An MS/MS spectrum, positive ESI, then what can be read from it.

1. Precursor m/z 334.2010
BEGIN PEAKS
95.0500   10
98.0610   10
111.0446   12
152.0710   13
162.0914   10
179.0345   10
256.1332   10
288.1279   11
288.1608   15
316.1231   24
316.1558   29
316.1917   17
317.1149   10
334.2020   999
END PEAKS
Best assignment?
Likely formula C19H27NO4 ([M+H]+, ion C19H28NO4+). Confidence 0.84. Eluted at 0.7 min.
Peaks: 95.0500 C6H7O+; 98.0610 C5H8NO+; 111.0446 C6H7O2+; 152.0710 C8H10NO2+ (loss of C11H18O2); 162.0914 C10H12NO+ (loss of C9H16O3); 179.0345 C9H7O4+ (loss of C10H21N); 256.1332 C16H18NO2+ (loss of C3H10O2); 288.1608 C17H22NO3+ (loss of C2H6O); 316.1917 C19H26NO3+ (loss of H2O); 334.2020 precursor
Chance of each structure for C19H27NO4 [M+H]+: Drotebanol, COc1ccc2c(c1OC)C13CCN(C)C(C2)C1(O)CCC(O)C3: 0.08; CCOC(=O)N1CCC2(O)CCCCC2C1c1ccc(OC)cc1: 0.06; CC12CCC(=O)CC1C(=NO)CC1C3CCC(=O)C3(CO)CCC12: 0.03; not listed: 0.83

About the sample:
Source given for the study: environmental samples
Instrument: Q Exactive
Material: seawater dissolved organic matter
Setting: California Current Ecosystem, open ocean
Extract: solid-phase extraction, PPL cartridge
Data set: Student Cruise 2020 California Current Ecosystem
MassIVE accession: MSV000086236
